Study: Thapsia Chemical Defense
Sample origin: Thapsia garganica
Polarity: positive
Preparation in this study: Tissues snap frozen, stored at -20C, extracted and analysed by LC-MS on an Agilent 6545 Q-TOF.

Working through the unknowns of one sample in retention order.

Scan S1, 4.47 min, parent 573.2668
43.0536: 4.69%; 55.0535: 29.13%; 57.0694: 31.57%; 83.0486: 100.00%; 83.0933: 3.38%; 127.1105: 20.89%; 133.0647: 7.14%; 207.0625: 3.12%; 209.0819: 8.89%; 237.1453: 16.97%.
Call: [M+Na]+ of C29H42O10, probably Neohelmanthicin B, CC=C(C)C(=O)OC(c1cc(OC)c2c(c1)OCO2)C(C)OC(=O)C(C)(O)C(C)OC(=O)CCCCCCC. (p = 0.76).
Peak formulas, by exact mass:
237.1453 = C12H22NaO3+
133.0647 = C9H9O+
127.1105 = C8H15O+
83.0486 = C5H7O+
57.0694 = C4H9+
55.0535 = C4H7+
43.0536 = C3H7+
Ranked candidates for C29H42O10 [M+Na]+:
Neohelmanthicin B, CC=C(C)C(=O)OC(c1cc(OC)c2c(c1)OCO2)C(C)OC(=O)C(C)(O)C(C)OC(=O)CCCCCCC, p=0.76
other, p=0.24

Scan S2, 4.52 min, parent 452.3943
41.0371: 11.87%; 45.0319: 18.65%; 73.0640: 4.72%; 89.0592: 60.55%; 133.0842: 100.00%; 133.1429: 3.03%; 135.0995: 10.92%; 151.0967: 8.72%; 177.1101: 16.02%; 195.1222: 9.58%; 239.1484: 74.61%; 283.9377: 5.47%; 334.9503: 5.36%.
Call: Ion formula C24H54NO6+; adduct and structure open. A better scan would help confirm this.

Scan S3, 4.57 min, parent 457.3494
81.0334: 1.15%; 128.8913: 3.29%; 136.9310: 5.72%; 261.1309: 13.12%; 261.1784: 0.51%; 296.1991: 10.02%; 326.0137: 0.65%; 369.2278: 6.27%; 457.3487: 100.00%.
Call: Ion formula C24H50NaO6+; adduct and structure open. This ion alone may not settle the call.

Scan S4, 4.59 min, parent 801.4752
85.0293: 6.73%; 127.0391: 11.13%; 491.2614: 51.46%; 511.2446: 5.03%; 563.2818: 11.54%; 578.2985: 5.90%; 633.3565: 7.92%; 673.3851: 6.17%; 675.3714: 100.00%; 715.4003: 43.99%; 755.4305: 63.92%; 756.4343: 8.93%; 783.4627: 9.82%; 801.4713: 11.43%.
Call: Precursor loses C2H6O to 755.4305. By mass alone: 85.0293 C4H5O2+. No formula scored well. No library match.

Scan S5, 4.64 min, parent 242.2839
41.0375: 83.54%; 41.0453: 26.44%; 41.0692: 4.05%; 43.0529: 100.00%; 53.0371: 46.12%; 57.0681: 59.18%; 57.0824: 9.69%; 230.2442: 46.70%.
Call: Ion formula C16H36N+; adduct and structure open. A better scan would help confirm this. (p = 0.98).
Peak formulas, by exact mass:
43.0529 = C3H7+
41.0375 = C3H5+

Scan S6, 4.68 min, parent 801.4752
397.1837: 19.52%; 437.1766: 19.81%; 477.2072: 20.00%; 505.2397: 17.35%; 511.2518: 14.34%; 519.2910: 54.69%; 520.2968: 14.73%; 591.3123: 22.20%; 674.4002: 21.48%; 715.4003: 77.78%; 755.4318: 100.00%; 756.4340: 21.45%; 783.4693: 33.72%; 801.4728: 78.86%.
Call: Ion formula probably C43H70NaO12+. (p = 0.60).
Peak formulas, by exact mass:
801.4728 = C43H70NaO12+ (precursor)
755.4318 = C41H64NaO11+ (C2H6O lost)

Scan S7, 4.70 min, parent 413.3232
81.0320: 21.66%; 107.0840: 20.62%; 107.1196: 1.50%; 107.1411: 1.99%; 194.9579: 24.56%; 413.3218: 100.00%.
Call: Ion C22H46NaO5+, likely [M+Na]+ of C22H46O5; structure open. A better scan would help confirm this. (p = 0.73).
Peak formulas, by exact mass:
413.3218 = C22H46NaO5+ (precursor)
81.0320 = C3H6NaO+
Ranked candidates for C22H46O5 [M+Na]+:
2-[2-[2-(2-tetradecoxyethoxy)ethoxy]ethoxy]ethanol, CCCCCCCCCCCCCCOCCOCCOCCOCCO, p=0.35
other, p=0.65

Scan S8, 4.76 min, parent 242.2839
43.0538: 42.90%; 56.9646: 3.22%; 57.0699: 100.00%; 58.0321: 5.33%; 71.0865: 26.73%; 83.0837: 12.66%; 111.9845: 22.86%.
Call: Ion formula C16H36N+; adduct and structure open. Class: Organonitrogen compounds. A better scan would help confirm this. (p = 0.98).
Peak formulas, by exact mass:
57.0699 = C4H9+
43.0538 = C3H7+

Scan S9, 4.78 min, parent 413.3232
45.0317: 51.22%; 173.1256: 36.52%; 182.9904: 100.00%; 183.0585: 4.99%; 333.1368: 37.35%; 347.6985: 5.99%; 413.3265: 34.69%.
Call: Ion formula probably C22H46NaO5+. A better scan would help confirm this. Much of the strong signal is not assigned to this ion.

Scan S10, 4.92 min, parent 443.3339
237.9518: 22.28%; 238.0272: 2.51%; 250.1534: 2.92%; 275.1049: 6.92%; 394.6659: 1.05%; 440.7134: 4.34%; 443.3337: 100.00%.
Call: Ion formula probably C23H48NaO6+. A better scan would help confirm this.

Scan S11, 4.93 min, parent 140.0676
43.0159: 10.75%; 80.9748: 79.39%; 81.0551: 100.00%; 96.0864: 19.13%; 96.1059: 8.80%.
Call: Ion formula C5H11NNaO2+; adduct and structure open. This ion alone may not settle the call.

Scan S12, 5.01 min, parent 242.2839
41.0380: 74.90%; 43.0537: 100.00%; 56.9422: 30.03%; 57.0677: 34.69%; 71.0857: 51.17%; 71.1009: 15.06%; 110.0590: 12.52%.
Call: Ion formula C16H36N+; adduct and structure open. A better scan would help confirm this. (p = 0.98).
Peak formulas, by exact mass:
71.0857 = C5H11+
43.0537 = C3H7+
41.0380 = C3H5+

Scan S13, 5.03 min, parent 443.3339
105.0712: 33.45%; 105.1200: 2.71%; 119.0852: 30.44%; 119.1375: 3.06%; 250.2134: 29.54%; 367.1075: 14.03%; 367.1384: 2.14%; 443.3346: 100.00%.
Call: Ion formula probably C23H48NaO6+. A better scan would help confirm this.

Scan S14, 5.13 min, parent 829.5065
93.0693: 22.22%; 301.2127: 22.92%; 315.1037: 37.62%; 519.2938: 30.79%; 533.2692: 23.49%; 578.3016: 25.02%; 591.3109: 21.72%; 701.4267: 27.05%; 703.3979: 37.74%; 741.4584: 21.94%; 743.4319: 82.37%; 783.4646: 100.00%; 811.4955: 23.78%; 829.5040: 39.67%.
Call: Precursor loses H2O to 811.4955, C2H6O to 783.4646. By mass alone: 93.0693 C7H9+. No formula scored well. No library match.

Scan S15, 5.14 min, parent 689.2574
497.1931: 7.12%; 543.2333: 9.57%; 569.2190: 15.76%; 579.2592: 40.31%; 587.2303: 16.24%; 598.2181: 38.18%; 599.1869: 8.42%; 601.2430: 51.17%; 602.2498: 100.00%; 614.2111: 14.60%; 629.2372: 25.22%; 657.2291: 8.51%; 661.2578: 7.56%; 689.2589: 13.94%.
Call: Precursor loses C2H4O2 to 629.2372. Formula candidates: C38H41O12+ (94% of fragment height); C26H45N2O19+ (100% of fragment height). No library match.
